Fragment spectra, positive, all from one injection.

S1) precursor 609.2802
448.1969 100 C23H30NO8+
397.2037 100
398.2141 23
577.2687 22
449.2642 19
195.1188 18
365.1839 14
368.1277 12
436.2332 11 C23H34NO7+
236.1311 9
578.2683 8
395.1989 7
366.2445 5 C24H32NO2+
592.2545 3
434.1945 3
348.1464 3
435.5159 3
591.1862 3
224.1997 3
437.2039 2
336.2202 2
404.2173 2
369.2855 2
192.1357 2
380.2816 2
413.2775 2
196.1952 1
381.2086 1
[M+H]+ of C33H40N2O9; best candidate, uncertain: Reserpine, COC(=O)C1C2CC3c4[nH]c5cc(OC)ccc5c4CCN3CC2CC(OC(=O)c2cc(OC)c(OC)c(OC)c2)C1OC. It comes off at 58 s. CE 35.
Candidates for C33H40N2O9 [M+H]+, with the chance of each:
Reserpine, COC(=O)C1C2CC3c4[nH]c5cc(OC)ccc5c4CCN3CC2CC(OC(=O)c2cc(OC)c(OC)c(OC)c2)C1OC: 0.56
Methoserpidine, COC(=O)C1C2CC3c4[nH]c5ccc(OC)cc5c4CCN3CC2CC(OC(=O)c2cc(OC)c(OC)c(OC)c2)C1OC: 0.27
none of these: 0.17

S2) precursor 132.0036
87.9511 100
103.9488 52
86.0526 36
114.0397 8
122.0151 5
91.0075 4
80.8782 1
Reads as inorganic or metal-containing ion. It comes off at 58 s. CE 35.

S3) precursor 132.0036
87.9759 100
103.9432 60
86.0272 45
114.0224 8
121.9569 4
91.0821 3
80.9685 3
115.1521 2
Reads as inorganic or metal-containing ion. A better scan would help confirm this. It comes off at 60 s. CE 35.

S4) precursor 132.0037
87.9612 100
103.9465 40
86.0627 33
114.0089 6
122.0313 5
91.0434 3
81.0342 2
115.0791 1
Reads as inorganic or metal-containing ion. It comes off at 55 s. CE 35.

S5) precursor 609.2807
397.2074 100
448.2213 97
577.2490 24 C32H37N2O8+ loss of CH4O
398.2613 24
449.2128 20
195.0098 19
436.0926 14
365.2392 13
368.1377 11
236.1805 10
578.3414 9
395.2674 7 C25H35N2O2+
366.1913 5 C19H28NO6+
592.2354 4
174.0945 3
369.2142 3
591.3589 3
434.2509 3
413.2695 2
336.2451 2
437.0596 2
224.1853 2
196.2253 2
192.1350 2
404.2238 2
560.1972 2
380.2498 2
354.3063 2
[M+H]+ of C33H40N2O9; best candidate, uncertain: Reserpine, COC(=O)C1C2CC3c4[nH]c5cc(OC)ccc5c4CCN3CC2CC(OC(=O)c2cc(OC)c(OC)c(OC)c2)C1OC. It comes off at 51 s. CE 35.
Candidates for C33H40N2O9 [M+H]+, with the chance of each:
Reserpine, COC(=O)C1C2CC3c4[nH]c5cc(OC)ccc5c4CCN3CC2CC(OC(=O)c2cc(OC)c(OC)c(OC)c2)C1OC: 0.56
Methoserpidine, COC(=O)C1C2CC3c4[nH]c5ccc(OC)cc5c4CCN3CC2CC(OC(=O)c2cc(OC)c(OC)c(OC)c2)C1OC: 0.15
none of these: 0.29

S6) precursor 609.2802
397.1972 100
448.2138 95 C27H30NO5+
398.2499 21
577.2322 20
449.2993 20
195.0830 17
368.1868 13 C22H26NO4+
365.1695 12 C18H25N2O6+
436.1597 9 C21H26NO9+
578.3087 9
236.0995 8
395.2318 7 C24H31N2O3+
224.2415 3
366.2609 3
174.1653 3
437.2051 3
434.2400 3
591.3790 3
592.2886 3
336.1619 3
192.1331 2
348.1807 2
413.3074 2
435.4719 2
237.1675 2
337.2316 2
380.3450 2
369.2424 2
[M+H]+ of C33H40N2O9; best candidate, uncertain: Reserpine, COC(=O)C1C2CC3c4[nH]c5cc(OC)ccc5c4CCN3CC2CC(OC(=O)c2cc(OC)c(OC)c(OC)c2)C1OC. A better scan would help confirm this. It comes off at 63 s. CE 35.
Candidates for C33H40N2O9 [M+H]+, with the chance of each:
Reserpine, COC(=O)C1C2CC3c4[nH]c5cc(OC)ccc5c4CCN3CC2CC(OC(=O)c2cc(OC)c(OC)c(OC)c2)C1OC: 0.52
Methoserpidine, COC(=O)C1C2CC3c4[nH]c5ccc(OC)cc5c4CCN3CC2CC(OC(=O)c2cc(OC)c(OC)c(OC)c2)C1OC: 0.22
none of these: 0.26

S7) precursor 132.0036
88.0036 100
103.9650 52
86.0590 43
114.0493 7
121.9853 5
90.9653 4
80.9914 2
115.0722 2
Reads as inorganic or metal-containing ion. A better scan would help confirm this. It comes off at 53 s. CE 35.

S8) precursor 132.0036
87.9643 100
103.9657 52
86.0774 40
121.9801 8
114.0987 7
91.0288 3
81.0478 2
Reads as inorganic or metal-containing ion. It comes off at 57 s. CE 35.

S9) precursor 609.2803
397.1790 100
448.2181 91
398.2653 24
577.2584 23 C32H37N2O8+ loss of CH4O
449.2495 22
195.0760 17 C9H11N2O3+
365.2051 12 C19H29N2O5+
368.1984 11
436.2427 10
395.2637 10
236.1238 9
578.2697 8
366.2250 3
174.1853 3
434.1608 3
592.2908 3
336.2056 2
591.2429 2
348.3177 2
437.1805 2
224.1234 2
369.2008 2
196.2172 2
192.1733 2
380.2804 2
237.1457 1
593.3218 1
404.2751 1
[M+H]+ of C33H40N2O9; best candidate, uncertain: Reserpine, COC(=O)C1C2CC3c4[nH]c5cc(OC)ccc5c4CCN3CC2CC(OC(=O)c2cc(OC)c(OC)c(OC)c2)C1OC. A better scan would help confirm this. It comes off at 53 s. CE 35.
Candidates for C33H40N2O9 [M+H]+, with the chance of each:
Reserpine, COC(=O)C1C2CC3c4[nH]c5cc(OC)ccc5c4CCN3CC2CC(OC(=O)c2cc(OC)c(OC)c(OC)c2)C1OC: 0.52
Methoserpidine, COC(=O)C1C2CC3c4[nH]c5ccc(OC)cc5c4CCN3CC2CC(OC(=O)c2cc(OC)c(OC)c(OC)c2)C1OC: 0.18
COC(=O)C1=C(OC)C(OC(=O)c2cc(OC)c(OC)c(OC)c2)CC2CN3CCC4c5ccc(OC)cc5NC4C3CC12: 0.03
none of these: 0.27

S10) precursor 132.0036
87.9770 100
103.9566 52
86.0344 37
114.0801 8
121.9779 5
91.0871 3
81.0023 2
Reads as inorganic or metal-containing ion. It comes off at 50 s. CE 35.

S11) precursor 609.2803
397.2072 100
448.2105 95 C27H30NO5+
577.2034 23
398.2584 23
195.1115 18 C10H15N2O2+
449.2311 17
436.1087 15
365.1921 13
368.2117 9
236.1635 9 C14H22NO2+
395.2263 8
578.2200 7
592.2659 4
366.2396 3
174.0623 3
434.2504 3
224.1098 3
369.2703 3
591.1464 3
348.1940 2
336.2557 2
437.1992 2
196.1655 2
380.2266 2
337.2922 2
404.2181 2
192.1029 2
413.2989 1
[M+H]+ of C33H40N2O9; best candidate, uncertain: Reserpine, COC(=O)C1C2CC3c4[nH]c5cc(OC)ccc5c4CCN3CC2CC(OC(=O)c2cc(OC)c(OC)c(OC)c2)C1OC. It comes off at 56 s. CE 35.
Candidates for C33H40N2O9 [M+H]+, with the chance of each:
Reserpine, COC(=O)C1C2CC3c4[nH]c5cc(OC)ccc5c4CCN3CC2CC(OC(=O)c2cc(OC)c(OC)c(OC)c2)C1OC: 0.56
Methoserpidine, COC(=O)C1C2CC3c4[nH]c5ccc(OC)cc5c4CCN3CC2CC(OC(=O)c2cc(OC)c(OC)c(OC)c2)C1OC: 0.23
COC(=O)C1=C(OC)C(OC(=O)c2cc(OC)c(OC)c(OC)c2)CC2CN3CCC4c5ccc(OC)cc5NC4C3CC12: 0.04
none of these: 0.17

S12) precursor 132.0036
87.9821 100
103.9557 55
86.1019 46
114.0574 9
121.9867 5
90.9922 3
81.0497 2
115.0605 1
Reads as inorganic or metal-containing ion. It comes off at 62 s. CE 35.

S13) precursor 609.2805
397.1974 100
448.2054 85
577.2851 22
449.2381 21
398.2474 20 C28H32NO+
195.1010 17 C11H15O3+
365.1696 13 C18H25N2O6+
436.1204 11
368.1826 10
236.1085 8 C16H14NO+
578.3625 7
395.2237 6
366.2450 4
224.0894 3
592.2266 3
591.2513 3
174.1006 3
336.2112 2
380.2076 2
434.1830 2
369.2736 2
437.2278 2
196.2118 2
192.1285 2
413.3273 2
348.2513 2
404.1927 2
337.2233 2
[M+H]+ of C33H40N2O9; best candidate, uncertain: Reserpine, COC(=O)C1C2CC3c4[nH]c5cc(OC)ccc5c4CCN3CC2CC(OC(=O)c2cc(OC)c(OC)c(OC)c2)C1OC. A better scan would help confirm this. It comes off at 55 s. CE 35.
Candidates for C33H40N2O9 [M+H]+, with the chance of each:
Reserpine, COC(=O)C1C2CC3c4[nH]c5cc(OC)ccc5c4CCN3CC2CC(OC(=O)c2cc(OC)c(OC)c(OC)c2)C1OC: 0.52
Methoserpidine, COC(=O)C1C2CC3c4[nH]c5ccc(OC)cc5c4CCN3CC2CC(OC(=O)c2cc(OC)c(OC)c(OC)c2)C1OC: 0.22
none of these: 0.26

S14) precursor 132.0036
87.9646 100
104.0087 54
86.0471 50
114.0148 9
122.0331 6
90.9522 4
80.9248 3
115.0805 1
Reads as inorganic or metal-containing ion. A better scan would help confirm this. It comes off at 64 s. CE 35.

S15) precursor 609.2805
397.2097 100
448.2066 95
398.1851 24
577.2167 23
195.0763 18 C9H11N2O3+
449.2963 18
365.1450 13
368.1671 12
436.2004 11
236.1759 8
578.3139 8
395.1946 7 C23H27N2O4+
366.1985 5
174.1090 4
437.2211 3
224.1331 3
348.1328 3
434.1849 3
592.2270 2
369.2656 2
591.2198 2
413.3245 2
336.2219 2
435.5324 2
196.1737 2
192.1780 2
380.3323 2
593.2144 1
[M+H]+ of C33H40N2O9; best candidate, uncertain: Reserpine, COC(=O)C1C2CC3c4[nH]c5cc(OC)ccc5c4CCN3CC2CC(OC(=O)c2cc(OC)c(OC)c(OC)c2)C1OC. A better scan would help confirm this. It comes off at 61 s. CE 35.
Candidates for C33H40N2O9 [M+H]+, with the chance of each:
Reserpine, COC(=O)C1C2CC3c4[nH]c5cc(OC)ccc5c4CCN3CC2CC(OC(=O)c2cc(OC)c(OC)c(OC)c2)C1OC: 0.52
Methoserpidine, COC(=O)C1C2CC3c4[nH]c5ccc(OC)cc5c4CCN3CC2CC(OC(=O)c2cc(OC)c(OC)c(OC)c2)C1OC: 0.22
none of these: 0.26

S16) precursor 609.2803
397.2247 100
448.2129 92 C27H30NO5+
577.2615 25
398.2550 23
449.2099 18
195.0898 17
365.2374 13
436.1649 11
368.1734 10
236.1797 9
395.2589 8 C26H35O3+
578.2570 8
366.1982 5
592.1890 3
174.1170 3
224.0809 3
434.2126 3
336.1884 2
192.0808 2
591.2354 2
380.1211 2
413.2621 2
348.4037 2
437.1702 2
337.2638 2
196.1839 2
369.2090 2
593.2726 2
[M+H]+ of C33H40N2O9; best candidate, uncertain: Reserpine, COC(=O)C1C2CC3c4[nH]c5cc(OC)ccc5c4CCN3CC2CC(OC(=O)c2cc(OC)c(OC)c(OC)c2)C1OC. A better scan would help confirm this. It comes off at 65 s. CE 35.
Candidates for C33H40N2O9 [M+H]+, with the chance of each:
Reserpine, COC(=O)C1C2CC3c4[nH]c5cc(OC)ccc5c4CCN3CC2CC(OC(=O)c2cc(OC)c(OC)c(OC)c2)C1OC: 0.52
Methoserpidine, COC(=O)C1C2CC3c4[nH]c5ccc(OC)cc5c4CCN3CC2CC(OC(=O)c2cc(OC)c(OC)c(OC)c2)C1OC: 0.18
COC(=O)C1=C(OC)C(OC(=O)c2cc(OC)c(OC)c(OC)c2)CC2CN3CCC4c5ccc(OC)cc5NC4C3CC12: 0.03
none of these: 0.27

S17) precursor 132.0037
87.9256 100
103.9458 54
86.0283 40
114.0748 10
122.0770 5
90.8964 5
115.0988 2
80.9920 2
Reads as inorganic or metal-containing ion. A better scan would help confirm this. It comes off at 52 s. CE 35.

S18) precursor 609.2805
397.3052 100
448.1962 92 C23H30NO8+
577.3023 25
449.2467 23
398.2973 22
195.1051 18
365.2101 16
436.0568 11
368.2411 11 C20H34NO5+
578.2579 9
395.2095 8
236.2094 7
366.2961 5
224.0838 3
174.0816 3
434.1654 3
592.2078 3
348.2188 3
192.1379 3
369.2434 3
437.2329 3
591.2897 2
380.1022 2
336.1231 2
404.1807 2
196.1711 2
413.2515 2
560.1860 1
Ion formula probably C33H41N2O9+. A better scan would help confirm this. It comes off at 60 s. CE 35.

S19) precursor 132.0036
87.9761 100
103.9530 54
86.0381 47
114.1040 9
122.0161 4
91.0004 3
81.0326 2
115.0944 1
Reads as inorganic or metal-containing ion. It comes off at 65 s. CE 35.

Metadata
Source given for the study: Cucurbita maxima
Acquired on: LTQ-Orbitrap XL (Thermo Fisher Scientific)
Sample: tissue: fruit; treatment: boiled; organism: Cucurbita maxima
Title: LC-MS analysis of boiled squash
